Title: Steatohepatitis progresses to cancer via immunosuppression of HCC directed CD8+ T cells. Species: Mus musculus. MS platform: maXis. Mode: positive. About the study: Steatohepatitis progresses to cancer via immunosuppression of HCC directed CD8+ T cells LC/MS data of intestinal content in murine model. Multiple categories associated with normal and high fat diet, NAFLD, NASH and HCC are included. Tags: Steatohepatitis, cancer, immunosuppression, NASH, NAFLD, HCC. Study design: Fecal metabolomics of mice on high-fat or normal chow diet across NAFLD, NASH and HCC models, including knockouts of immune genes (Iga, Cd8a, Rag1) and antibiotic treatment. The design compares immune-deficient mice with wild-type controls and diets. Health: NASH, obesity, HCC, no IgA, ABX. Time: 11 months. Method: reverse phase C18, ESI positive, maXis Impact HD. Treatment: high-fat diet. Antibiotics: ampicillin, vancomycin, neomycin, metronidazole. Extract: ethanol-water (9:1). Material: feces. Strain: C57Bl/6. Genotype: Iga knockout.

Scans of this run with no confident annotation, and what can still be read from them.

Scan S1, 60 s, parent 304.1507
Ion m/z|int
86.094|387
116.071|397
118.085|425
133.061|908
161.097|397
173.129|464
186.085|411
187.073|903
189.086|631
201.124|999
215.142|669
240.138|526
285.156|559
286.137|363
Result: Ion formula probably C12H22N3O6+. Confidence 0.65.
Peak formulas, by exact mass: 116.071 C5H10NO2+; 118.085 C5H12NO2+; 133.061 C4H9N2O3+; 161.097 C11H13O+; 173.129 C8H17N2O2+; 187.073 C7H11N2O4+; 189.086 C7H13N2O4+; 201.124 C9H17N2O3+

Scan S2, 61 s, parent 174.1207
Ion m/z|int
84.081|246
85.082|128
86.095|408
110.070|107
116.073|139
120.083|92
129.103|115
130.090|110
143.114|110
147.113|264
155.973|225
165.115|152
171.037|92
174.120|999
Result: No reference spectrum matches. Formula: undetermined.

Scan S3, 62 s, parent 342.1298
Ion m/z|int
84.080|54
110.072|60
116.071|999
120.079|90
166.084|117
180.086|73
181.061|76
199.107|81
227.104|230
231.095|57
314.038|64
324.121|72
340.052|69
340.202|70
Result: Ion formula probably C14H20N3O7+. Confidence 0.58.
Peak formulas, by exact mass: 84.080 C5H10N+; 110.072 C5H8N3+; 116.071 C5H10NO2+; 180.086 C6H14NO5+; 181.061 C8H9N2O3+; 199.107 C9H15N2O3+; 227.104 C10H15N2O4+; 324.121 C14H18N3O6+ (loss of H2O)

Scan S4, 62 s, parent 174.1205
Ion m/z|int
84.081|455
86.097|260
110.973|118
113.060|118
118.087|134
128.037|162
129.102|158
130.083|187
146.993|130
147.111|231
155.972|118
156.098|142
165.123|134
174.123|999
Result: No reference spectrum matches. Formula: undetermined.

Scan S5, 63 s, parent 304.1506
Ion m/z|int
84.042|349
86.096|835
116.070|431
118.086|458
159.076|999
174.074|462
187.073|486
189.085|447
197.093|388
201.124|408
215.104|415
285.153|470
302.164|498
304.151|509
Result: Ion formula probably C12H22N3O6+. Confidence 0.81.
Peak formulas, by exact mass: 86.096 C5H12N+; 116.070 C5H10NO2+; 118.086 C5H12NO2+; 159.076 C6H11N2O3+; 187.073 C7H11N2O4+; 197.093 C9H13N2O3+; 201.124 C9H17N2O3+; 215.104 C9H15N2O4+ (loss of C3H7NO2); 304.151 precursor
Structure candidates for C12H21N3O6 [M+H]+, most likely first: Glu-Gly-Val, CC(C)C(NC(=O)CNC(=O)C(N)CCC(=O)O)C(=O)O: 0.13; CCCC(NC(=O)CNC(=O)C(NC=O)C(C)O)C(=O)O (in silico): 0.03; something else: 0.84

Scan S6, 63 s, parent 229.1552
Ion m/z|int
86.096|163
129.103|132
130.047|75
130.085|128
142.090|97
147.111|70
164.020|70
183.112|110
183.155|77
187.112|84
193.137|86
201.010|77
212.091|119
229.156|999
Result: Ion formula probably C11H21N2O3+. A better scan would help confirm this.

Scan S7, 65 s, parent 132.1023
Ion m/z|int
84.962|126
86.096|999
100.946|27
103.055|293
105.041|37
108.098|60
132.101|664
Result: [M+H]+ of C6H13NO2; a weak lead is Leucine, CC(C)CC(N)C(=O)O or something close to it. Confidence 0.60.
Peak formulas, by exact mass: 86.096 C5H12N+ (loss of CH2O2); 132.101 precursor
Structure candidates for C6H13NO2 [M+H]+, most likely first: Leucine, CC(C)CC(N)C(=O)O: 0.30; Isoleucine, CCC(C)C(N)C(=O)O: 0.05; something else: 0.65

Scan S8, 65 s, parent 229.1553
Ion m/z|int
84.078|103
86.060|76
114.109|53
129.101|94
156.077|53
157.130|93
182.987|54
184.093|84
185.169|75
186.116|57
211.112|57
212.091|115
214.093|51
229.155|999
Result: Ion formula probably C11H21N2O3+. A better scan would help confirm this.
